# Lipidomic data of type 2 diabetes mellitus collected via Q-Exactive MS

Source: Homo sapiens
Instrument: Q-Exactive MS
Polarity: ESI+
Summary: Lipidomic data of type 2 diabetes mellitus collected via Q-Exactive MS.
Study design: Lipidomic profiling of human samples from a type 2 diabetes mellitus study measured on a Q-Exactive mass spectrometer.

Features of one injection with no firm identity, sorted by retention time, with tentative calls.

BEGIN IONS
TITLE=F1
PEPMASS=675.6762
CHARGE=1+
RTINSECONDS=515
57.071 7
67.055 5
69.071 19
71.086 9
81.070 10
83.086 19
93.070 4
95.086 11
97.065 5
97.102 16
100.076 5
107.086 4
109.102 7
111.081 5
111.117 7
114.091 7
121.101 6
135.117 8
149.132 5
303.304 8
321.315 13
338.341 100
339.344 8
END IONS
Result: Ion formula C44H87N2O2+; adduct and structure open.

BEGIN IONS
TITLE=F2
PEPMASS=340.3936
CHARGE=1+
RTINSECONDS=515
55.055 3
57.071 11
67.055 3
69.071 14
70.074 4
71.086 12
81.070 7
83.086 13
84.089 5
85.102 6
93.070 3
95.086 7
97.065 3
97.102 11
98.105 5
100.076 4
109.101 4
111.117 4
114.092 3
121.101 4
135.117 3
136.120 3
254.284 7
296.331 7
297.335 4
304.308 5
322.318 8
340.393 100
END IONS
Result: Best ion formula, uncertain: C23H50N+.

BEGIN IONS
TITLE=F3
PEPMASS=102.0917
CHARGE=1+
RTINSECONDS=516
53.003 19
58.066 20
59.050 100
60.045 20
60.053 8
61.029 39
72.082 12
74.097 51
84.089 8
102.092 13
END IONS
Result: Best ion formula, uncertain: C5H12NO+. (p = 0.90).
Fragment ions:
  58.066 C3H8N+ (C2H4O lost)
  59.050 C3H7O+ (C2H5N lost)
  60.045 C2H6NO+ (C3H6 lost)
  72.082 C4H10N+ (CH2O lost)
  74.097 C4H12N+ (CO lost)
  102.092 C5H12NO+ precursor
